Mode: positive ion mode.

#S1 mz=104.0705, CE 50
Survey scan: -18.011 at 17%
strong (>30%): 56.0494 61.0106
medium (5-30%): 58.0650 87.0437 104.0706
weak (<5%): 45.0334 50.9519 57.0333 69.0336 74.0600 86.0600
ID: Ion C4H10NO2+, likely [M+H]+ of C4H9NO2; structure open. Much of the strong signal is not assigned to this ion. Retention time: 444 s.

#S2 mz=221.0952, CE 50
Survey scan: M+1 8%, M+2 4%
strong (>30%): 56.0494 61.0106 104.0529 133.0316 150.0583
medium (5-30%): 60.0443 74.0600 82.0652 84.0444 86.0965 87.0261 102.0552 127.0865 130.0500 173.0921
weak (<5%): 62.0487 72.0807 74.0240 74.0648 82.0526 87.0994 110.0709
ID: [M+H]+ of C8H16N2O3S; probably Alanyl-methionine, CSCCC(NC(=O)C(C)N)C(=O)O or a near isomer. Likely class: Carboxylic acids and derivatives. Retention time: 444 s.
Ranked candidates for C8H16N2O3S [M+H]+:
Alanyl-methionine, CSCCC(NC(=O)C(C)N)C(=O)O (0.75)
not listed (0.25)
Peak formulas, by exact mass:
173.0921 C7H13N2O3+ loss of CH4S
150.0583 C5H12NO2S+ loss of C3H5NO
133.0316 C5H9O2S+ loss of C3H8N2O
130.0500 C5H8NO3+ loss of C3H9NS
127.0865 C6H11N2O+ loss of C2H6O2S
104.0529 C4H10NS+
102.0552 C4H8NO2+
87.0261 C4H7S+
86.0965 C5H12N+
84.0444 C4H6NO+
82.0652 C5H8N+
74.0600 C3H8NO+
61.0106 C2H5S+
60.0443 C2H6NO+
56.0494 C3H6N+

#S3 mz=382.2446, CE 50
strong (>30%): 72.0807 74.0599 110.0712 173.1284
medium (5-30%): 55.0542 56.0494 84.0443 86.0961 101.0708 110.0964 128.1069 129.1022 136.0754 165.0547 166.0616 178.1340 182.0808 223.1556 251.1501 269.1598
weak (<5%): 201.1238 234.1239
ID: Tentatively CCC(C)C(N)C(=O)NC(Cc1cnc[nH]1)C(=O)NC(CC(C)C)C(=O)O or a related isomer (C18H31N5O4, [M+H]+). Likely class: Polypeptides. The spectrum may be mixed. Retention time: 444 s.
Peak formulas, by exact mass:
269.1598 C12H21N4O3+
251.1501 C12H19N4O2+
234.1239 C12H16N3O2+
223.1556 C11H19N4O+
201.1238 C9H17N2O3+
182.0808 C9H12NO3+
178.1340 C10H16N3+
173.1284 C8H17N2O2+
166.0616 C7H8N3O2+
165.0547 C9H9O3+
136.0754 C8H10NO+
129.1022 C6H13N2O+
128.1069 C7H14NO+
110.0964 C7H12N+
110.0712 C5H8N3+
101.0708 C4H9N2O+
86.0961 C5H12N+
84.0443 C4H6NO+
74.0599 C3H8NO+
72.0807 C4H10N+
56.0494 C3H6N+
55.0542 C4H7+

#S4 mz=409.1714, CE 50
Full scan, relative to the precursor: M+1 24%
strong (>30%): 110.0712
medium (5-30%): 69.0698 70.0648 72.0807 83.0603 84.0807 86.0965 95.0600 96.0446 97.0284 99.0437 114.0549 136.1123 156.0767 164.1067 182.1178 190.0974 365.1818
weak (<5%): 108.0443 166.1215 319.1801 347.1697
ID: Tentative formulas, best first: C18H25N4O7+ (97% of fragment height). The first would be C18H24N4O7 as [M+H]+. If C18H25N4O7+: assigned ions: 365.1818 C17H25N4O5+, 190.0974 C10H12N3O+, 182.1178 C10H16NO2+, 164.1067 C10H14NO+, 156.0767 C6H10N3O2+, 136.1123 C9H14N+, 114.0549 C5H8NO2+, 110.0712 C5H8N3+, 108.0443 C6H6NO+, 99.0437 C5H7O2+, 97.0284 C5H5O2+, 96.0446 C5H6NO+, 95.0600 C5H7N2+, 86.0965 C5H12N+, 84.0807 C5H10N+, 83.0603 C4H7N2+, 72.0807 C4H10N+, 70.0648 C4H8N+, 69.0698 C5H9+. Retention time: 444 s.

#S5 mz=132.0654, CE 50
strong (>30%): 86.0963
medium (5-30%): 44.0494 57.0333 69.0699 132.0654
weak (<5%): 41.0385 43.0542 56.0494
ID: Ion formula C5H10NO3+; adduct and structure open. Much of the strong signal is not assigned to this ion. The spectrum may be mixed. Retention time: 445 s.

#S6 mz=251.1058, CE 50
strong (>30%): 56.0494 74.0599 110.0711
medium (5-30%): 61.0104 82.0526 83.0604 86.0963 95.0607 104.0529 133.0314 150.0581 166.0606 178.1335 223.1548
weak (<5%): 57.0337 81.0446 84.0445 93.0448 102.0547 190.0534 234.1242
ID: [M+H]+ of C9H18N2O4S; probably Thr-Met, CSCCC(NC(=O)C(N)C(C)O)C(=O)O or a near isomer. Likely class: Carboxylic acids and derivatives. The spectrum may be mixed. Retention time: 445 s.
Ranked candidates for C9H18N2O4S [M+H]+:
Thr-Met, CSCCC(NC(=O)C(N)C(C)O)C(=O)O (0.74)
not listed (0.26)
Peak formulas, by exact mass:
150.0581 C5H12NO2S+
133.0314 C5H9O2S+
104.0529 C4H10NS+
95.0607 C5H7N2+
86.0963 C5H12N+
83.0604 C4H7N2+
74.0599 C3H8NO+
61.0104 C2H5S+
56.0494 C3H6N+

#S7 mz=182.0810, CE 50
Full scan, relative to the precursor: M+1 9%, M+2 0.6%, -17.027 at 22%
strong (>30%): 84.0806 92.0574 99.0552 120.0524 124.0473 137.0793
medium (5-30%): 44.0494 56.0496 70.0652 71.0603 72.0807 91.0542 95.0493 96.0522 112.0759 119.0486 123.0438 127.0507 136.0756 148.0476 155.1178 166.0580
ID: Ion formula C9H12NO3+; adduct and structure open. May be an in-source fragment. Much of the strong signal is not assigned to this ion. Retention time: 445 s.

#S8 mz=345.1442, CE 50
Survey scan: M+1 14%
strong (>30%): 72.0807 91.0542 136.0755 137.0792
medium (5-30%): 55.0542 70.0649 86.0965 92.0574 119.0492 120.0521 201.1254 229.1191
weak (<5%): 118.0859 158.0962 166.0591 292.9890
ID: Tentatively Tyr-Tyr, NC(Cc1ccc(O)cc1)C(=O)NC(Cc1ccc(O)cc1)C(=O)O or a related isomer (C18H20N2O5, [M+H]+). Likely class: Carboxylic acids and derivatives. Retention time: 446 s.
Ranked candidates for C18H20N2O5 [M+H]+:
Tyr-Tyr, NC(Cc1ccc(O)cc1)C(=O)NC(Cc1ccc(O)cc1)C(=O)O (0.35)
not listed (0.65)
Peak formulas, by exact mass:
158.0962 C11H12N+
136.0755 C8H10NO+
119.0492 C8H7O+
118.0859 C5H12NO2+
91.0542 C7H7+
86.0965 C5H12N+
72.0807 C4H10N+
70.0649 C4H8N+
55.0542 C4H7+

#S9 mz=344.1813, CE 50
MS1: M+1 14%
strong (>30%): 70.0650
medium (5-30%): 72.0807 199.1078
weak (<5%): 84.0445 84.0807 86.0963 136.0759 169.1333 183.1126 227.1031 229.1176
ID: Tentatively Pro-Glu-Val, CC(C)C(NC(=O)C(CCC(=O)O)NC(=O)C1CCCN1)C(=O)O or a related isomer (C15H25N3O6, [M+H]+). Likely class: Carboxylic acids and derivatives. Retention time: 446 s.
Ranked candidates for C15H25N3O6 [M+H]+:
Pro-Glu-Val, CC(C)C(NC(=O)C(CCC(=O)O)NC(=O)C1CCCN1)C(=O)O (0.59)
not listed (0.41)
Peak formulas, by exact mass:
229.1176 C10H17N2O4+
199.1078 C9H15N2O3+
86.0963 C5H12N+
72.0807 C4H10N+
70.0650 C4H8N+

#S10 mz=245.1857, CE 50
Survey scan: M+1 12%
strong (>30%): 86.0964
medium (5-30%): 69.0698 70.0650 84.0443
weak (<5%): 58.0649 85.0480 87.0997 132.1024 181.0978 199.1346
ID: Tentatively H-Leu-Ile-OH, CCC(C)C(NC(=O)C(N)CC(C)C)C(=O)O or a related isomer (C12H24N2O3, [M+H]+). Likely class: Carboxylic acids and derivatives. Retention time: 446 s.
Peak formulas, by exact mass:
86.0964 C5H12N+
84.0443 C4H6NO+
70.0650 C4H8N+
69.0698 C5H9+

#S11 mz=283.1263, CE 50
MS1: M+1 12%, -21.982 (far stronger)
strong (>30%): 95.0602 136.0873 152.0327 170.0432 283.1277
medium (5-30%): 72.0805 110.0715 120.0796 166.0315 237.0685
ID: Ion C11H20N2NaO5+, likely [M+Na]+ of C11H20N2O5; structure open. Likely class: Carboxylic acids and derivatives. A better scan would help confirm this. Retention time: 446 s.
Peak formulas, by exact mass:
283.1277 C11H20N2NaO5+ precursor
170.0432 C5H9NNaO4+
152.0327 C5H7NNaO3+
136.0873 C9H12O+•
95.0602 C5H7N2+
72.0805 C4H10N+

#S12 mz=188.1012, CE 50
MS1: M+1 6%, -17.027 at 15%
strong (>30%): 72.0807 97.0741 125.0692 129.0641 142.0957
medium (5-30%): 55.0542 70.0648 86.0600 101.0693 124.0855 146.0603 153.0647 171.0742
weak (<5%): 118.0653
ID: Losses from the precursor: NH3 to 171.0742, H2O + NH3 to 153.0647, CH2O2 to 142.0957. Fragments with one fitting formula: 86.0600 C4H8NO+, 72.0807 C4H10N+, 70.0648 C4H8N+, 55.0542 C4H7+. Retention time: 446 s.

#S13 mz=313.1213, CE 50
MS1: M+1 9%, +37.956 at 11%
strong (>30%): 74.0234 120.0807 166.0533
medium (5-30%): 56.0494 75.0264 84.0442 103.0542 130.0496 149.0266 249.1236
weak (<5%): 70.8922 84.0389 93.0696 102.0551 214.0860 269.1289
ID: Tentatively CS(=O)CCC(NC(=O)C(N)Cc1ccccc1)C(=O)O or a related isomer (C14H20N2O4S, [M+H]+). Likely class: Carboxylic acids and derivatives. Retention time: 446 s.
Ranked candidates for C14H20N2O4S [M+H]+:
CS(=O)CCC(NC(=O)C(N)Cc1ccccc1)C(=O)O (0.52)
not listed (0.48)
Peak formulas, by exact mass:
249.1236 C13H17N2O3+ loss of CH4OS
166.0533 C5H12NO3S+
149.0266 C5H9O3S+
130.0496 C5H8NO3+
120.0807 C8H10N+
103.0542 C8H7+
102.0551 C4H8NO2+
93.0696 C7H9+
84.0442 C4H6NO+
74.0234 C2H4NO2+
56.0494 C3H6N+

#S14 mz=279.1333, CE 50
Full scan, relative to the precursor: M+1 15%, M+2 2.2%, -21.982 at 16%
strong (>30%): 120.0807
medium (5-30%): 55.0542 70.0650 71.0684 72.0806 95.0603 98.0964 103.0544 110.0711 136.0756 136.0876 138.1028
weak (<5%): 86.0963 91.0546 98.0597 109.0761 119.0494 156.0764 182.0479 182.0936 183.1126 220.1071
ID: Best ion formula, uncertain: C14H19N2O4+. Likely class: Carboxylic acids and derivatives. A better scan would help confirm this. Retention time: 447 s.
Ranked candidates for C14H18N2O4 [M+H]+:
prolyltyrosine, O=C(O)C(Cc1ccc(O)cc1)NC(=O)C1CCCN1 (0.32)
not listed (0.68)
Peak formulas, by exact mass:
136.0756 C8H10NO+
120.0807 C8H10N+
103.0544 C8H7+
98.0964 C6H12N+
98.0597 C5H8NO+
95.0603 C5H7N2+
72.0806 C4H10N+
70.0650 C4H8N+
55.0542 C4H7+

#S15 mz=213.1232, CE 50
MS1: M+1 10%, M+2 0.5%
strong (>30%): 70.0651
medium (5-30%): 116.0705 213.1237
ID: Tentatively Pro-Pro, O=C(O)C1CCCN1C(=O)C1CCCN1 or a related isomer (C10H16N2O3, [M+H]+). Likely class: Carboxylic acids and derivatives. Retention time: 447 s.
Ranked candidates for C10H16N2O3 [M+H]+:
Pro-Pro, O=C(O)C1CCCN1C(=O)C1CCCN1 (0.60)
not listed (0.40)
Peak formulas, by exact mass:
213.1237 C10H17N2O3+ precursor
116.0705 C5H10NO2+ loss of C5H7NO
70.0651 C4H8N+

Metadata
Source: Escherichia coli
Acquired on: Thermo Orbitrap Exploris 240
Time: 0 h
Material: culture supernatant
Strain: clinical isolate
Treatment: untreated growth control
Project: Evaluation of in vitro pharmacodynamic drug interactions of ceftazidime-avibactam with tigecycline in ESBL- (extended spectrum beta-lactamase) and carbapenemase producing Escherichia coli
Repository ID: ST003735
